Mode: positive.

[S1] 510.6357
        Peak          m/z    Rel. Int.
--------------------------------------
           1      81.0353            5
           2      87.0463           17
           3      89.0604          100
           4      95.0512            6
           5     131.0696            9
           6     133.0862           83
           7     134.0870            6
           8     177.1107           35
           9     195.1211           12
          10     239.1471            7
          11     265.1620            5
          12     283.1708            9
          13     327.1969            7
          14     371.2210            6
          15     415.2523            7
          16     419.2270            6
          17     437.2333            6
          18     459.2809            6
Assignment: Low-mass fragments fit 133.0862 C6H13O3+, 89.0604 C4H9O2+. Often a marker: 133.0862 (polyethylene glycol unit), 89.0604 (polyethylene glycol unit); isomers are possible. Retention time: 3.5 min.

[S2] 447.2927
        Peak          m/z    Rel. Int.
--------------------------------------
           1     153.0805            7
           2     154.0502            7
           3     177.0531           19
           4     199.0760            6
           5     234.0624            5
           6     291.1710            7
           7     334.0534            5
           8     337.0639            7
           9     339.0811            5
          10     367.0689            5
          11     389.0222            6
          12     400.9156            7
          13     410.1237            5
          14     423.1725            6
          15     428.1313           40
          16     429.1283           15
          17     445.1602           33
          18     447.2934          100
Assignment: Best ion formula, uncertain: C21H44NaO8+. Another ion of the same compound would help confirm this. Retention time: 3.9 min.

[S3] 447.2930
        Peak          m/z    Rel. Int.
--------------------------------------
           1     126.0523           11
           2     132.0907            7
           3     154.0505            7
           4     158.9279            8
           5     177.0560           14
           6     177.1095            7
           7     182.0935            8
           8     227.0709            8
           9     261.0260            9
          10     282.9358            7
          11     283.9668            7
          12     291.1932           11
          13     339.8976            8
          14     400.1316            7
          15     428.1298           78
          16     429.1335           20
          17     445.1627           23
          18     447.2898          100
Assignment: Best ion formula, uncertain: C21H44NaO8+. Another ion of the same compound would help confirm this. Retention time: 3.9 min.

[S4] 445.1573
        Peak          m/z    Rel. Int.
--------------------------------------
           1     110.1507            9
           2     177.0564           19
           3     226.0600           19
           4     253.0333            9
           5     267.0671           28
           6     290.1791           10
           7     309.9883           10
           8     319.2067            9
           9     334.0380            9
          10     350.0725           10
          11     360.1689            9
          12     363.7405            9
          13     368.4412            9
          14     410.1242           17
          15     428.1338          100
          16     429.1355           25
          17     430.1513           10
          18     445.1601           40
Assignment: Tentative formulas, best first: C22H25N2O8+ 0.13. Retention time: 4.0 min.

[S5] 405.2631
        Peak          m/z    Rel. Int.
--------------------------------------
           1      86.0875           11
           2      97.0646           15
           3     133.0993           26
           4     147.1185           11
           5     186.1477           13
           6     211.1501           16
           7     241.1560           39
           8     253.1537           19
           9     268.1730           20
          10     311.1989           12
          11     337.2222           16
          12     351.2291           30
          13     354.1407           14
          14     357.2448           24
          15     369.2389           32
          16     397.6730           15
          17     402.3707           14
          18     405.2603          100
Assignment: Ion C24H37O5+, likely [M+H]+ of C24H36O5; structure open. Retention time: 4.1 min.

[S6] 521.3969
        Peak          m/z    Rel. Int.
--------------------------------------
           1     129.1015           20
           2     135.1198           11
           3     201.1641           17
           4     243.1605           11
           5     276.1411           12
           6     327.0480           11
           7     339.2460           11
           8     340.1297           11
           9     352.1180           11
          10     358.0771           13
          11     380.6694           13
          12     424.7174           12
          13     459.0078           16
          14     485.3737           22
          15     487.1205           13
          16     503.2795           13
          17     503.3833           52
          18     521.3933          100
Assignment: Best ion formula, uncertain: C30H53N2O5+. A better scan would help confirm this. Retention time: 4.1 min.

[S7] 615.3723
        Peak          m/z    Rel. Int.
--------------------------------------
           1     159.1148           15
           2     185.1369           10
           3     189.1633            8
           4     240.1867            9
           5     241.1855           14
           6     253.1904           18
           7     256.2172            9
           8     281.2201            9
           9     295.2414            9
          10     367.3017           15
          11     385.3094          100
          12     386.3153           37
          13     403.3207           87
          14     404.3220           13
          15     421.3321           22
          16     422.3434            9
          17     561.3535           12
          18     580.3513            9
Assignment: Ion C32H55O11+, likely [M+H]+ of C32H54O11; structure open. Likely class: Steroids and steroid derivatives. Retention time: 4.1 min.
Assigned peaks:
- 189.1633 C14H21+
- 295.2414 C22H31+
- 385.3094 C26H41O2+
- 403.3207 C26H43O3+
- 421.3321 C26H45O4+

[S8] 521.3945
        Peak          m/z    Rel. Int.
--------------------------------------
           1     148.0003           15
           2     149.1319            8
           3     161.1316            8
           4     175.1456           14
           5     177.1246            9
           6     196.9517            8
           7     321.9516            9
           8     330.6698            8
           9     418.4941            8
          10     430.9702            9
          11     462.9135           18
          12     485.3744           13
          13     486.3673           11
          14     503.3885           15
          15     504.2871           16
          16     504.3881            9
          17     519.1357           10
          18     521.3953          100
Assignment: Best ion formula, uncertain: C30H53N2O5+. Retention time: 4.1 min.

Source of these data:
Organism: Homo sapiens
Acquired on: impact
Preparation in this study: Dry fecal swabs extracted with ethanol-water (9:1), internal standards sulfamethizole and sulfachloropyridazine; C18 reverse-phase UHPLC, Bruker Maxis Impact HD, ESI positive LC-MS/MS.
Material: feces
Method: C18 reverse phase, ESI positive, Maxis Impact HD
Clinical group: healthy
Extract: ethanol-water (9:1)
Time: day 6
Data set: Malawi Legume Study
